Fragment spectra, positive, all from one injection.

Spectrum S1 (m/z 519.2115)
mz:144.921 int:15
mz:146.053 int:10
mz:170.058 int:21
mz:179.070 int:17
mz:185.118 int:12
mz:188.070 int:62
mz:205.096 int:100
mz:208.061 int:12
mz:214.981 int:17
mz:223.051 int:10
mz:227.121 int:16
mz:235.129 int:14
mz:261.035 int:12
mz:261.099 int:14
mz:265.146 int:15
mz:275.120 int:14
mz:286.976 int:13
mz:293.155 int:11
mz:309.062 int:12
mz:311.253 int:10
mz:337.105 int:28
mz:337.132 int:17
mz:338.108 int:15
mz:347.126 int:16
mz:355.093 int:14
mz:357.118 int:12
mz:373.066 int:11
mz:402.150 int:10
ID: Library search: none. Ranked ion formulas (unconfirmed): C27H32N2NaO7+ 0.09. Observed at 1.3 min.

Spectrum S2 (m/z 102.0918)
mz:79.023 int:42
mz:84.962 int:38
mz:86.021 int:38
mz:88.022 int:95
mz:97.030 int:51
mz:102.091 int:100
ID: Ion formula probably C5H12NO+. This scan alone may not settle the call. Some main peaks are unassigned, so the spectrum may be mixed. Observed at 1.3 min.

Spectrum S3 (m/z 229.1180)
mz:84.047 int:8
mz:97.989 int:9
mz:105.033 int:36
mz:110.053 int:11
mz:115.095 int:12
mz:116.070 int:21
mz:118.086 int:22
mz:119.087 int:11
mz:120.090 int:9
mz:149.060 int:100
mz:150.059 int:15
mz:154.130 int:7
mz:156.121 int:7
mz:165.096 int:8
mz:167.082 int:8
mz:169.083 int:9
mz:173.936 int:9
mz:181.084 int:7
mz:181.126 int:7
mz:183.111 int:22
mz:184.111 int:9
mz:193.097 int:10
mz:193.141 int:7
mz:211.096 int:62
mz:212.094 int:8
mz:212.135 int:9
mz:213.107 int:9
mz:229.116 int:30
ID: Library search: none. No formula scored well. Mass differences fit 2 H2O to 193.097. Low-mass fragments fit 118.086 C5H12NO2+, 116.070 C5H10NO2+. Observed at 1.5 min.

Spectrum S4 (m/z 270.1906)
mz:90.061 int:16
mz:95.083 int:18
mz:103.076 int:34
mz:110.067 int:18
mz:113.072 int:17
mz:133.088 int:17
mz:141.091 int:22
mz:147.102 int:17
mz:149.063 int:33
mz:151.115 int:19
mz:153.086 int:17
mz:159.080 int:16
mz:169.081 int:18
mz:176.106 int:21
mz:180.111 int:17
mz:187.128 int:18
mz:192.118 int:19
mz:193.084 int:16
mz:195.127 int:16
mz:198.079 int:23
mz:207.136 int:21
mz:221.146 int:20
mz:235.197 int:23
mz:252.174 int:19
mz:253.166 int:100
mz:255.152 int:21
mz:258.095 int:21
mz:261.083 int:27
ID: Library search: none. No formula scored well. Observed at 2.2 min.

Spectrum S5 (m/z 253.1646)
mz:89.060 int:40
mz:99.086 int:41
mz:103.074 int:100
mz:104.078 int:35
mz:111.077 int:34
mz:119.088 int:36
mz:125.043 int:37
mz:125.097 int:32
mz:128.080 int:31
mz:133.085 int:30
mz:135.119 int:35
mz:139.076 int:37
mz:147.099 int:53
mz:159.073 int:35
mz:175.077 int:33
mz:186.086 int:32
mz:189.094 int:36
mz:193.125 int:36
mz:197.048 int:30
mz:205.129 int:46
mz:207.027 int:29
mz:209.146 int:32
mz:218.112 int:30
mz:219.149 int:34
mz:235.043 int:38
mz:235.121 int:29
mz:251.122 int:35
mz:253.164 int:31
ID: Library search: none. No formula scored well. Low-mass fragments fit 125.097 C8H13O+, 89.060 C4H9O2+. Often a marker: 89.060 (polyethylene glycol unit); isomers are possible. Observed at 2.3 min.

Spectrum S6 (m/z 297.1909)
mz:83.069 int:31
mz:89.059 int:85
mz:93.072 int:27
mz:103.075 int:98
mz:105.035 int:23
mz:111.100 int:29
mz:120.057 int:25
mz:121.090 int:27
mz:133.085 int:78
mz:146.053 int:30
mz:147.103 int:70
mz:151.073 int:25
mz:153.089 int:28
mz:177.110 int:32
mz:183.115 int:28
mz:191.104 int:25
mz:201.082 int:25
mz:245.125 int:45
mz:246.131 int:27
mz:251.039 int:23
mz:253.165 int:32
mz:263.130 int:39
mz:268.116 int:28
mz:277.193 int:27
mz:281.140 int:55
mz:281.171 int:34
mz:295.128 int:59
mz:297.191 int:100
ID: Ion formula probably C13H29O7+. Some main peaks are unassigned, so the spectrum may be mixed. Observed at 2.5 min.

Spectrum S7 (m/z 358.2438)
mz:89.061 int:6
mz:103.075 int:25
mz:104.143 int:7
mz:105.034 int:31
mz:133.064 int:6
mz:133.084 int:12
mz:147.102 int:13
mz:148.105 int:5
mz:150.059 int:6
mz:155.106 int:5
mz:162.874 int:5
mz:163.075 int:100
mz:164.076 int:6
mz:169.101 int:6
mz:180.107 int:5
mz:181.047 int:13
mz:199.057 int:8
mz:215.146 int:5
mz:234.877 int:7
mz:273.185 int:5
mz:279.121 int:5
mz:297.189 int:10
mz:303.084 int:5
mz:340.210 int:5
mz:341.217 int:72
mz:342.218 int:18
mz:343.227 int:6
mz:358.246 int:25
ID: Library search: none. No formula scored well. Mass differences fit NH3 to 341.217. Low-mass fragments fit 147.102 C7H15O3+. Observed at 2.5 min.

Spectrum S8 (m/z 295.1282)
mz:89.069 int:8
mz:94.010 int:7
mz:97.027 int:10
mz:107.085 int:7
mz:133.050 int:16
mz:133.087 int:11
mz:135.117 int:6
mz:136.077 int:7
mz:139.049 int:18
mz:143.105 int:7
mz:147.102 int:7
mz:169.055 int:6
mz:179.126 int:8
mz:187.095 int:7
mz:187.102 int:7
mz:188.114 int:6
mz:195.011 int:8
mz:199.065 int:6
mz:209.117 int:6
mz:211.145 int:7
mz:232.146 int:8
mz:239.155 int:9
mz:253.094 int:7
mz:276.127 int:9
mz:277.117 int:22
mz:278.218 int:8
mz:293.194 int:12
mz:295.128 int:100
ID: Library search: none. No formula scored well. Mass differences fit H2O to 277.117. Low-mass fragments fit 147.102 C7H15O3+, 139.049 C6H7N2O2+, 135.117 C10H15+, 107.085 C8H11+. Observed at 2.5 min.

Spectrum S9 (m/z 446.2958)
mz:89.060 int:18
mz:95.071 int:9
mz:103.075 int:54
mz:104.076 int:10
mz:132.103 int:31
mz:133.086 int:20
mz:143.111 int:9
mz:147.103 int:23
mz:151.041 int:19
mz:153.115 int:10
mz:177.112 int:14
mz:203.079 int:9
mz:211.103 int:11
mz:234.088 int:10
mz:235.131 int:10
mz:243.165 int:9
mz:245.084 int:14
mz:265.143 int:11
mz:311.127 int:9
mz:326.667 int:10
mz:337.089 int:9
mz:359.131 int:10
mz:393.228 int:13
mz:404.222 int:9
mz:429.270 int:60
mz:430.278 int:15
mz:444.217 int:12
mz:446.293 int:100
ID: Ion formula probably C19H44NO10+. Observed at 2.9 min.

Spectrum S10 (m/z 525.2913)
mz:125.097 int:15 = C8H13O+
mz:133.067 int:6
mz:137.061 int:25
mz:151.039 int:11 = C8H7O3+
mz:160.992 int:5 = CH5O9+
mz:163.078 int:10
mz:171.102 int:13 = C9H15O3+
mz:172.103 int:5
mz:177.096 int:6
mz:181.048 int:24
mz:189.111 int:21 = C9H17O4+
mz:203.107 int:6 = C13H15O2+
mz:227.128 int:80 = C12H19O4+
mz:228.130 int:12
mz:229.178 int:6
mz:245.139 int:100 = C12H21O5+
mz:246.144 int:22
mz:247.141 int:6
mz:263.150 int:31 = C12H23O6+
mz:264.157 int:5
mz:265.141 int:7
mz:267.157 int:18
mz:285.136 int:22
mz:295.134 int:14
mz:327.158 int:37
mz:343.100 int:8
mz:345.167 int:10
mz:361.127 int:6
ID: Ion formula probably C24H45O12+. This ion alone may not settle the call. Estimated probability 0.74. Observed at 3.1 min.

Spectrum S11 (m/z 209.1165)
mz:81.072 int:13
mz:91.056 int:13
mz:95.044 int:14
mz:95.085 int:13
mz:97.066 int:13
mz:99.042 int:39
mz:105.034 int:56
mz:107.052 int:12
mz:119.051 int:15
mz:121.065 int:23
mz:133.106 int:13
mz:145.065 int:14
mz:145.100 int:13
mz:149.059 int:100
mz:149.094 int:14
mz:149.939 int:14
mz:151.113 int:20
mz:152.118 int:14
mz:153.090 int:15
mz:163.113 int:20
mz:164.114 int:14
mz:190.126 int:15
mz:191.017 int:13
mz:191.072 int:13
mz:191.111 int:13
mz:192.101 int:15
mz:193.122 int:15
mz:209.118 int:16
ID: Composition C12H17O3+; not identified further. This scan alone may not settle the call. Observed at 3.2 min.

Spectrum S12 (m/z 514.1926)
mz:107.085 int:7 = C8H11+
mz:151.038 int:100 = C8H7O3+
mz:152.040 int:14
mz:153.053 int:8
mz:169.049 int:18 = C8H9O4+
mz:185.080 int:55 = C9H13O4+
mz:191.141 int:21
mz:195.082 int:7
mz:209.154 int:11 = C13H21O2+
mz:231.172 int:7
mz:245.119 int:8
mz:253.074 int:8
mz:267.120 int:18
mz:276.088 int:7 = C14H14NO5+
mz:295.083 int:15
mz:303.113 int:7
mz:305.136 int:30
mz:306.140 int:11
mz:307.154 int:7 = C17H23O5+
mz:313.092 int:28 = C14H17O8+
mz:314.093 int:8
mz:451.173 int:7
mz:461.214 int:7
mz:497.157 int:7
mz:497.210 int:7
mz:497.252 int:7
mz:498.267 int:8
mz:511.317 int:9
ID: Ion formula probably C23H32NO12+. This ion alone may not settle the call. Estimated probability 0.72. Observed at 3.4 min.

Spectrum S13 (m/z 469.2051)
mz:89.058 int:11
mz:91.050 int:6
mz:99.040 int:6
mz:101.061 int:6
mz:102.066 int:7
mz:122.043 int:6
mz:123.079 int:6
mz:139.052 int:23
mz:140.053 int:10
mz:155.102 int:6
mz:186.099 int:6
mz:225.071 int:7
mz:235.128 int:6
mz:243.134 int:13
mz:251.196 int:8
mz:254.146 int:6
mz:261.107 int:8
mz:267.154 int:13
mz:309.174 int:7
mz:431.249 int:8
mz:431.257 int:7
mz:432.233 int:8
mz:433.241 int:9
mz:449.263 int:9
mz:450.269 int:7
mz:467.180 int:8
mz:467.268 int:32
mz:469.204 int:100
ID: Ion formula probably C21H34NaO10+. This ion alone may not settle the call. Observed at 3.9 min.

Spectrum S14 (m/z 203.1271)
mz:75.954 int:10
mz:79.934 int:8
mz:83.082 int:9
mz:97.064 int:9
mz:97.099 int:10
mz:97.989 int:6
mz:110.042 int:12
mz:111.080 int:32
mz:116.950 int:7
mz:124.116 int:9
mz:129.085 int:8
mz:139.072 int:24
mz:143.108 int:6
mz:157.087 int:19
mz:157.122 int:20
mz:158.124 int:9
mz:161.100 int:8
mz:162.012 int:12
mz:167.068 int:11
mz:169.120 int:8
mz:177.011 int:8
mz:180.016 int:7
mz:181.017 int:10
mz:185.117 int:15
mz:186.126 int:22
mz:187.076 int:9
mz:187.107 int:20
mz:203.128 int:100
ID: Composition C10H19O4+; not identified further. This scan alone may not settle the call. Observed at 3.9 min.

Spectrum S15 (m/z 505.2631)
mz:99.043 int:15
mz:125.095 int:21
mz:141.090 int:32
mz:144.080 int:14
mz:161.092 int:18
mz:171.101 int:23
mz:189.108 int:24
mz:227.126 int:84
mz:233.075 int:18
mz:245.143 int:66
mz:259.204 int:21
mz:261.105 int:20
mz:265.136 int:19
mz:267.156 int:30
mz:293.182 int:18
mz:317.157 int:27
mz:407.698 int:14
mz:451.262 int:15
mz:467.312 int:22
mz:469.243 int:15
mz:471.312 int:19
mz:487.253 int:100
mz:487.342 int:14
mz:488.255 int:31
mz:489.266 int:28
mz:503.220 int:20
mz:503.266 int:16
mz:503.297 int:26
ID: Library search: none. Ranked ion formulas (unconfirmed): C29H34FN4O3+ 0.12. Mass differences fit H2O to 487.253, 2 H2O to 469.243. Low-mass fragments fit 161.092 C6H13N2O3+, 144.080 C10H10N+. Observed at 4.3 min.

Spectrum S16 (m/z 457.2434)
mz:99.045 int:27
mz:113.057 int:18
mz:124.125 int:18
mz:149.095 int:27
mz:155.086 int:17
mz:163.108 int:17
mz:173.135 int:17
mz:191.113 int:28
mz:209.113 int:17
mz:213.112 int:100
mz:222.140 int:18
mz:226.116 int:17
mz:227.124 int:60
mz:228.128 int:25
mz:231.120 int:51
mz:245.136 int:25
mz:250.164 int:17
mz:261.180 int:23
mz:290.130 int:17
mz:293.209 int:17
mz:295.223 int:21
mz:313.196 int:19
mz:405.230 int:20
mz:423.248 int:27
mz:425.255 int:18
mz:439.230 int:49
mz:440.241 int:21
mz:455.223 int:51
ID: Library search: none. No formula scored well. Mass differences fit H2O to 439.230. Low-mass fragments fit 155.086 C12H11+. Observed at 4.6 min.

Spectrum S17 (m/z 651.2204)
mz:207.099 int:4 = C10H16NaO3+
mz:336.218 int:5
mz:337.106 int:100
mz:337.235 int:11
mz:338.109 int:21
mz:453.244 int:6 = C31H33O3+
mz:595.345 int:5
mz:633.363 int:6
mz:648.334 int:4
mz:648.376 int:5
mz:649.288 int:5
mz:649.363 int:5
ID: Ion formula probably C36H36NaO10+. This scan alone may not settle the call. Estimated probability 0.83. Observed at 5.3 min.

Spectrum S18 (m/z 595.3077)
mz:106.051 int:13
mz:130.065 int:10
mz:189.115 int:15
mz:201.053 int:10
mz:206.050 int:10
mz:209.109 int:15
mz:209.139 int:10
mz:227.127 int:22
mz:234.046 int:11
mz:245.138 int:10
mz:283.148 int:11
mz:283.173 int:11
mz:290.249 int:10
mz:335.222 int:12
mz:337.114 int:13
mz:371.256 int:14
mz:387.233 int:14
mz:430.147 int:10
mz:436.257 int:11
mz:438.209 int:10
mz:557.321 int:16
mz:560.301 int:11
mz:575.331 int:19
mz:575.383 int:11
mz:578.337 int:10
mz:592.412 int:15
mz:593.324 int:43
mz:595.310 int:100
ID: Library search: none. No formula scored well. Low-mass fragments fit 130.065 C9H8N+, 106.051 C3H8NO3+. Often a marker: 130.065 (indole methylene); isomers are possible. Observed at 5.4 min.

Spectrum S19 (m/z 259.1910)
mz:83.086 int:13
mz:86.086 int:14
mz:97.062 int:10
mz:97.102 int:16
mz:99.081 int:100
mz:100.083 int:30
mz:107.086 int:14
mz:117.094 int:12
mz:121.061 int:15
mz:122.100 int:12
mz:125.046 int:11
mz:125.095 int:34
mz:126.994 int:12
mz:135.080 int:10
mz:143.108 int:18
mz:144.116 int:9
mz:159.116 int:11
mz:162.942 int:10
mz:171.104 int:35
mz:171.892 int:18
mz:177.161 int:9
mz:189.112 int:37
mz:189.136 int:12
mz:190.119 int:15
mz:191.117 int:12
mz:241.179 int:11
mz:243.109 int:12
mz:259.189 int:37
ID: Ion C14H27O4+, likely [M+H]+ of C14H26O4; structure open. Observed at 5.5 min.

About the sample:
Sample origin: Homo sapiens
Mass spectrometer: maXis
Preparation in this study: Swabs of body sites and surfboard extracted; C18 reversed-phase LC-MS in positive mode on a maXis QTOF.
Material: skin swab: Chest
Method: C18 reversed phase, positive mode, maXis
Study: Surferbiome Ireland
